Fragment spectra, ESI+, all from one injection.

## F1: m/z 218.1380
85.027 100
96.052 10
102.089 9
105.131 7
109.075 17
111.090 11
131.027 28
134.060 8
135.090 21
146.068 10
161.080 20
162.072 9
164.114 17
Best ion formula, uncertain: C10H20NO4+. RT 7.3 min. CE 15.
Annotated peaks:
85.027: C4H5O2+
102.089: C5H12NO+
134.060: C8H8NO+ (loss of C2H12O3)
161.080: C7H13O4+ (loss of C3H7N)
Candidates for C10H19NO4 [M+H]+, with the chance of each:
Propionylcarnitine, CCC(=O)OC(CC(=O)[O-])C[N+](C)(C)C 0.30
none of these 0.70

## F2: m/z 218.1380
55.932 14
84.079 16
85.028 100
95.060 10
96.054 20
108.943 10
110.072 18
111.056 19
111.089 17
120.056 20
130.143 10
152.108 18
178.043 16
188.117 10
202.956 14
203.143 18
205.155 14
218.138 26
Best ion formula, uncertain: C10H20NO4+. RT 7.3 min. CE 15.

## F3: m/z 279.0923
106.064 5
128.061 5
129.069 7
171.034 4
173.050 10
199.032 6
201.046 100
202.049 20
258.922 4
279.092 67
Tentatively Triphenylphosphine oxide, O=P(c1ccccc1)(c1ccccc1)c1ccccc1 (C18H15OP, [M+H]+). RT 7.3 min. CE 15.
Annotated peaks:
199.032: C12H8OP+ (loss of C6H8)
201.046: C12H10OP+ (loss of C6H6)
279.092: C18H16OP+ (precursor)
Candidates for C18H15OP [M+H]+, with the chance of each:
Triphenylphosphine oxide, O=P(c1ccccc1)(c1ccccc1)c1ccccc1 0.68
none of these 0.32

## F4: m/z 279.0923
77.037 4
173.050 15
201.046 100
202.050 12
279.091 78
Tentatively Triphenylphosphine oxide, O=P(c1ccccc1)(c1ccccc1)c1ccccc1 (C18H15OP, [M+H]+). Likely class: Benzene and substituted derivatives. RT 7.3 min. CE 15.
Annotated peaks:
201.046: C12H10OP+ (loss of C6H6)
279.091: C18H16OP+ (precursor)
Candidates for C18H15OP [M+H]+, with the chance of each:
Triphenylphosphine oxide, O=P(c1ccccc1)(c1ccccc1)c1ccccc1 0.70
none of these 0.30

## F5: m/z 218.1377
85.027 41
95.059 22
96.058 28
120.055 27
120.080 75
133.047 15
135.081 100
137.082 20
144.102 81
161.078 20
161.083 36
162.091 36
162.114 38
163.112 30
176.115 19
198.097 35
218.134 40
Best ion formula, uncertain: C10H20NO4+. RT 7.3 min. CE 15.
Annotated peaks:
85.027: C4H5O2+
120.080: C8H10N+ (loss of C2H10O4)
133.047: C5H9O4+ (loss of C5H11N)
135.081: C9H11O+ (loss of CH9NO3)
137.082: C5H13O4+ (loss of C5H7N)
144.102: C7H14NO2+ (loss of C3H6O2)
Candidates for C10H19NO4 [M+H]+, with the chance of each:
Propionylcarnitine, CCC(=O)OC(CC(=O)[O-])C[N+](C)(C)C 0.11
none of these 0.89

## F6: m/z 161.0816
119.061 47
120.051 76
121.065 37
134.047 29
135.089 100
The ion is C8H9N4+. A better scan would help confirm this. Much of the strong signal is not assigned to this ion. RT 7.3 min. CE 15.

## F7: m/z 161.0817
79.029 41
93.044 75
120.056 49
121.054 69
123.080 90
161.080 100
The ion is C8H9N4+. RT 7.3 min. CE 15.
Annotated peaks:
79.029: C4H3N2+ (loss of C4H6N2)
93.044: C5H5N2+ (loss of C3H4N2)
120.056: C6H6N3+ (loss of C2H3N)
161.080: C8H9N4+ (precursor)

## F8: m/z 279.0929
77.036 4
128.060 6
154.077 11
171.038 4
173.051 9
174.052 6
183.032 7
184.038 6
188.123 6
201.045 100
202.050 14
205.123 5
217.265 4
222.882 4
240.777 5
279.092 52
Tentatively Triphenylphosphine oxide, O=P(c1ccccc1)(c1ccccc1)c1ccccc1 (C18H15OP, [M+H]+). A better scan would help confirm this. RT 7.3 min. CE 15.
Annotated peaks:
201.045: C12H10OP+ (loss of C6H6)
279.092: C18H16OP+ (precursor)
Candidates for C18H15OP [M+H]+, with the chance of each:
Triphenylphosphine oxide, O=P(c1ccccc1)(c1ccccc1)c1ccccc1 0.58
none of these 0.42

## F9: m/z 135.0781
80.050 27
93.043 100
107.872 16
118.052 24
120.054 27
Precursor loses NH3 to 118.052. RT 7.3 min. CE 15.

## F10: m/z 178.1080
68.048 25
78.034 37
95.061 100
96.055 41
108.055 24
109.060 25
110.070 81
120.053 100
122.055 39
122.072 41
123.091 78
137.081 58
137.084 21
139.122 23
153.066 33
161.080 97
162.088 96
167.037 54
Best ion formula, uncertain: C8H12N5+. RT 7.3 min. CE 15.
Annotated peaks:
68.048: C4H6N+
78.034: C5H4N+
95.061: C5H7N2+ (loss of C3H5N3)
96.055: C4H6N3+ (loss of C4H6N2)
108.055: C5H6N3+ (loss of C3H6N2)
110.070: C5H8N3+ (loss of C3H4N2)
122.072: C6H8N3+ (loss of C2H4N2)
123.091: C7H11N2+ (loss of CHN3)
137.081: C6H9N4+ (loss of C2H3N)
161.080: C8H9N4+ (loss of NH3)

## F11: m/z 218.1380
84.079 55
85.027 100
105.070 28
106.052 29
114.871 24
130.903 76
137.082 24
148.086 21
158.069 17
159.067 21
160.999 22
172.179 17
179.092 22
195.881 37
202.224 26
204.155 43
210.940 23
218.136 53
Best ion formula, uncertain: C10H20NO4+. Much of the strong signal is not assigned to this ion. RT 7.3 min. CE 15.

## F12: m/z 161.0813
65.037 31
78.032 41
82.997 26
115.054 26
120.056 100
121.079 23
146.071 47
The ion is C8H9N4+. A better scan would help confirm this. RT 7.3 min. CE 15.
Annotated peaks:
65.037: C5H5+ (loss of C3H4N4)
78.032: C5H4N+ (loss of C3H5N3)
120.056: C6H6N3+ (loss of C2H3N)

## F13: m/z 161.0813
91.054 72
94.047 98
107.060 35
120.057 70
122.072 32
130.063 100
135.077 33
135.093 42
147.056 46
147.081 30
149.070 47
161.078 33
The ion is C8H9N4+. A better scan would help confirm this. Much of the strong signal is not assigned to this ion. RT 7.2 min. CE 15.

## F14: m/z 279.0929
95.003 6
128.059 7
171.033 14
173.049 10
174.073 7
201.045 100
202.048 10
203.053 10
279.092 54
Ion C18H16OP+, likely [M+H]+ of C18H15OP; structure open. Likely class: Benzene and substituted derivatives. A better scan would help confirm this. RT 7.3 min. CE 15.
Annotated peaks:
201.045: C12H10OP+ (loss of C6H6)
279.092: C18H16OP+ (precursor)
Candidates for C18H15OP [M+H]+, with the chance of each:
Triphenylphosphine oxide, O=P(c1ccccc1)(c1ccccc1)c1ccccc1 0.10
none of these 0.90

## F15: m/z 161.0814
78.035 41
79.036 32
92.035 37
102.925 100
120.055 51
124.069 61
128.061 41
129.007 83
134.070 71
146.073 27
The ion is C8H9N4+. A better scan would help confirm this. Much of the strong signal is not assigned to this ion. RT 7.3 min. CE 15.

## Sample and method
Acquired on: Waters SYNAPT G2-S
